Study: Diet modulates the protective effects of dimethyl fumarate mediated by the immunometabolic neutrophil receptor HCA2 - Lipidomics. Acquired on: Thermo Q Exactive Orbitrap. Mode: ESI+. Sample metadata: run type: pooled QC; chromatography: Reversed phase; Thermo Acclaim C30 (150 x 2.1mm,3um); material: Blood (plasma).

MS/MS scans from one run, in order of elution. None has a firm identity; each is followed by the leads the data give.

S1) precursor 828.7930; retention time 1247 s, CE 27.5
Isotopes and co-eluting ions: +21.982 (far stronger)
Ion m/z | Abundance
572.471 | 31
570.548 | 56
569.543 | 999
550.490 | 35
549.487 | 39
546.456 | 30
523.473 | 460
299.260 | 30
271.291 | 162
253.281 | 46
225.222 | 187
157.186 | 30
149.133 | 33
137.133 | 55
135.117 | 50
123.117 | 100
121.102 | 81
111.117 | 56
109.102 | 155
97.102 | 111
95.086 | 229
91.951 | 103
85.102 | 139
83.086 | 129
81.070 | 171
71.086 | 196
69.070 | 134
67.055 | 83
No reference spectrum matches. Formula: undetermined. Low-mass fragments fit 137.133 C10H17+, 123.117 C9H15+, 121.102 C9H13+, 111.117 C8H15+, 109.102 C8H13+, 97.102 C7H13+, 95.086 C7H11+, 85.102 C6H13+, 83.086 C6H11+, 81.070 C6H9+, 71.086 C5H11+, 69.070 C5H9+, 67.055 C5H7+.

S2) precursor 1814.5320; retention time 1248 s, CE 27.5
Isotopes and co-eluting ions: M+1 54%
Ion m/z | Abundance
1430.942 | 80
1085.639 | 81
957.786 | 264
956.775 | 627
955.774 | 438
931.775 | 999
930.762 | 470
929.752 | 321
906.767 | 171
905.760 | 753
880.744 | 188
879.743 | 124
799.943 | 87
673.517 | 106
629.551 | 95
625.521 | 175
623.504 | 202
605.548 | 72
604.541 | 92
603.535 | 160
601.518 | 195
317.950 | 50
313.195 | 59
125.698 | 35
The ion is C118H205O12+. Another ion of the same compound would help confirm this. Much of the strong signal is not assigned to this ion.

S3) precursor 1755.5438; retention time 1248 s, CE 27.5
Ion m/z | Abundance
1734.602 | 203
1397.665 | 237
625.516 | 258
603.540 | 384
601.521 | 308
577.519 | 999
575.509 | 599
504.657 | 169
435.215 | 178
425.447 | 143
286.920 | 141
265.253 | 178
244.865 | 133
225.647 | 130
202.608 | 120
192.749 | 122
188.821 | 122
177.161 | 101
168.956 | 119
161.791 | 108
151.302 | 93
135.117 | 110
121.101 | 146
Ion formula probably C112H204NO12+. Another ion of the same compound would help confirm this. Much of the strong signal is not assigned to this ion.
